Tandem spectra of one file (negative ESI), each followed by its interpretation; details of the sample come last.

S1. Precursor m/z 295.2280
59.014[1] "C2H3O2-", 113.098[1] "C7H13O- loss of C11H18O2", 147.171[1], 171.031[1], 179.143[1], 183.139[2] "C11H19O2- loss of C7H12O", 183.864[1], 195.139[19] "C12H19O2- loss of C6H12O", 277.218[18] "C18H29O2- loss of H2O", 284.182[1], 295.228[100] "precursor"
Annotation?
Tentatively the lipid FA 18:2;O (C18H32O3, [M-H]-). Confidence 0.54. Energy setting: 27.5.

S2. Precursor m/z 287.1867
57.035[4] "C3H5O-", 84.045[4], 85.066[3] "C5H9O-", 97.066[7] "C6H9O- loss of C9H18O4", 125.097[4] "C8H13O- loss of C7H14O4", 127.113[3] "C8H15O- loss of C7H12O4", 142.051[6], 167.144[2] "C11H19O- loss of C4H8O4", 171.103[19] "C9H15O3- loss of C6H12O2", 183.139[7] "C11H19O2- loss of C4H8O3", 193.123[2] "C12H17O2- loss of C3H10O3", 209.119[2] "C12H17O3- loss of C3H10O2", 211.134[46] "C12H19O3- loss of C3H8O2", 229.145[24] "C12H21O4- loss of C3H6O", 251.165[2] "C15H23O3- loss of 2 H2O", 287.187[100] "precursor"
Best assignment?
Tentatively the lipid FA 15:1;O3 (C15H28O5, [M-H]-). Confidence 0.65. Energy setting: 27.5.

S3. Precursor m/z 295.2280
57.034[2] "C3H5O-", 155.144[5] "C10H19O- loss of C8H12O2", 171.103[18] "C9H15O3- loss of C9H16", 183.103[2] "C10H15O3- loss of C8H16", 277.217[30] "C18H29O2- loss of H2O", 295.228[100] "precursor"
Best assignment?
Likely the lipid FA 18:2;O (C18H32O3, [M-H]-). Confidence 0.77. Energy setting: 27.5.

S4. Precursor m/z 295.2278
59.014[3] "C2H3O2-", 195.139[30] "C12H19O2- loss of C6H12O", 209.155[2] "C13H21O2- loss of C5H10O", 277.217[45] "C18H29O2- loss of H2O", 295.228[100] "precursor"
Annotation?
Tentatively the lipid FA 18:2;O (C18H32O3, [M-H]-). Confidence 0.54. Energy setting: 27.5.

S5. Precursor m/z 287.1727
99.009[6] "C4H3O3- loss of C8H20N4O", 123.093[4] "C7H11N2- loss of C5H12N2O4", 138.104[14] "C7H12N3- loss of C5H11NO4", 154.099[100] "C7H12N3O- loss of C5H11NO3", 287.173[4] "precursor"
Best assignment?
Tentative composition C12H23N4O4-. Confidence 0.80. Energy setting: 27.5.

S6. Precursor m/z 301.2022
59.014[2] "C2H3O2-", 97.066[7] "C6H9O-", 99.082[9] "C6H11O-", 127.113[4] "C8H15O- loss of C8H14O4", 129.092[2] "C7H13O2- loss of C9H16O3", 139.113[10] "C9H15O- loss of C7H14O4", 143.072[5] "C7H11O3- loss of C9H18O2", 155.108[7] "C9H15O2- loss of C7H14O3", 183.103[35] "C10H15O3- loss of C6H14O2", 201.113[18] "C10H17O4- loss of C6H12O", 227.129[2] "C12H19O4- loss of C4H10O", 265.181[2] "C16H25O3- loss of 2 H2O", 301.202[100] "precursor"
What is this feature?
Tentatively the lipid FA 16:1;O3 (C16H30O5, [M-H]-). Confidence 0.58. Energy setting: 27.5.

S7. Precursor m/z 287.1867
57.034[5] "C3H5O-", 85.066[8] "C5H9O-", 97.066[18] "C6H9O- loss of C9H18O4", 115.076[3] "C6H11O2- loss of C9H16O3", 171.103[59] "C9H15O3- loss of C6H12O2", 211.134[16] "C12H19O3- loss of C3H8O2", 229.145[7] "C12H21O4- loss of C3H6O", 287.187[100] "precursor"
What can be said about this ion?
Tentatively the lipid FA 15:1;O3 (C15H28O5, [M-H]-). Confidence 0.66. Energy setting: 27.5.

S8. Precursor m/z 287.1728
99.009[8] "C4H3O3- loss of C8H20N4O", 123.093[4] "C7H11N2- loss of C5H12N2O4", 138.104[14] "C7H12N3- loss of C5H11NO4", 154.099[100] "C7H12N3O- loss of C5H11NO3", 287.173[5] "precursor"
What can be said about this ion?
Tentative composition C12H23N4O4-. Confidence 0.80. Energy setting: 27.5.

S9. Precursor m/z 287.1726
55.019[5] "C3H3O-", 56.025[5], 58.041[7], 74.036[50], 85.029[20] "C4H5O2-", 86.025[6] "C3H4NO2-", 98.025[5] "C4H4NO2- loss of C8H19N3O2", 99.009[21] "C4H3O3- loss of C8H20N4O", 99.082[9] "C6H11O- loss of C6H12N4O3", 101.024[5] "C4H5O3- loss of C8H18N4O", 103.040[22] "C4H7O3- loss of C8H16N4O", 113.097[27] "C7H13O- loss of C5H10N4O3", 116.035[4] "C4H6NO3- loss of C8H17N3O", 126.093[5] "C7H12NO- loss of C5H11N3O3", 138.129[25] "C9H16N- loss of C3H7N3O4", 154.099[6] "C7H12N3O- loss of C5H11NO3", 154.124[7] "C9H16NO- loss of C3H7N3O3", 212.130[8] "C11H18NO3- loss of CH5N3O", 230.140[100] "C11H20NO4- loss of CH3N3", 245.150[8], 287.173[75] "precursor"
Best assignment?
Tentative composition C12H23N4O4-. Confidence 0.63. Energy setting: 27.5.

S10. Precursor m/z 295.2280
59.014[3] "C2H3O2-", 171.103[38] "C9H15O3- loss of C9H16", 277.217[60] "C18H29O2- loss of H2O", 295.228[100] "precursor"
Which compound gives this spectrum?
Likely the lipid FA 18:2;O (C18H32O3, [M-H]-). Confidence 0.78. Energy setting: 27.5.

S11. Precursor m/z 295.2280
59.014[3] "C2H3O2-", 113.097[3] "C7H13O- loss of C11H18O2", 179.145[1] "C12H19O- loss of C6H12O2", 195.139[22] "C12H19O2- loss of C6H12O", 277.217[20] "C18H29O2- loss of H2O", 295.228[100] "precursor"
What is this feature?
Tentatively the lipid FA 18:2;O (C18H32O3, [M-H]-). Confidence 0.54. Energy setting: 27.5.

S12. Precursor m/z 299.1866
59.014[6] "C2H3O2-", 97.066[4] "C6H9O-", 111.081[10] "C7H11O- loss of C9H16O4", 125.097[5] "C8H13O- loss of C8H14O4", 127.076[2] "C7H11O2- loss of C9H16O3", 141.092[6] "C8H13O2- loss of C8H14O3", 153.093[5] "C9H13O2- loss of C7H14O3", 169.087[41] "C9H13O3- loss of C7H14O2", 171.103[7] "C9H15O3- loss of C7H12O2", 183.102[9] "C10H15O3- loss of C6H12O2", 227.035[5], 255.031[10], 256.037[3], 263.165[2] "C16H23O3- loss of 2 H2O", 269.046[6], 281.175[4], 284.033[10], 299.186[100] "precursor"
Which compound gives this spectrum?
Tentatively the lipid FA 16:2;O3 (C16H28O5, [M-H]-). Confidence 0.70. Energy setting: 27.5.

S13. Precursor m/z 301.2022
221.191[42] "C15H25O- loss of CH4O4", 239.201[8], 265.181[34] "C16H25O3- loss of 2 H2O", 283.192[28] "C16H27O4- loss of H2O", 301.202[100] "precursor"
Which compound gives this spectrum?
Tentatively xi-8-Hydroxyhexadecanedioic acid, O=C(O)CCCCCCCC(O)CCCCCCC(=O)O or a related isomer (C16H30O5, [M-H]-). Likely class: Fatty Acyls. Confidence 0.51. Energy setting: 27.5.
Candidates for C16H30O5 [M-H]-, with the chance of each: xi-8-Hydroxyhexadecanedioic acid, O=C(O)CCCCCCCC(O)CCCCCCC(=O)O: 0.34; xi-7-Hydroxyhexadecanedioic acid, O=C(O)CCCCCCCCC(O)CCCCCC(=O)O: 0.08; 5-hydroxyhexadecanedioic acid, O=C(O)CCCCCCCCCCC(O)CCCC(=O)O: 0.05; not listed: 0.53

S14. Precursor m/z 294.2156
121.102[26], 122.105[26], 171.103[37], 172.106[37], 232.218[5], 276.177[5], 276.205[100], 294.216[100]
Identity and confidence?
Neutral losses: H2O to 276.205. Formula: undetermined. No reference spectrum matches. Energy setting: 27.5.

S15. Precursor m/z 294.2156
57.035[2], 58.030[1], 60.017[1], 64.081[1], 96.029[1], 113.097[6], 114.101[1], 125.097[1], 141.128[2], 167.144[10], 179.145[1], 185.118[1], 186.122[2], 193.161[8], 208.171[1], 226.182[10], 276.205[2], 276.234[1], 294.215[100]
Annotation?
Neutral losses: H2O to 276.205. Small ions: 141.128 C9H17O-, 113.097 C7H13O-, 58.030 C2H4NO-, 57.035 C3H5O-. Formula: undetermined. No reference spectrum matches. Energy setting: 27.5.

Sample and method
Organism listed for the study: Astragalus membranaceus
MS platform: Q Exactive
Project: Reference metabolome of Astragalus membranaceus, several tissues, redundant spectra removed
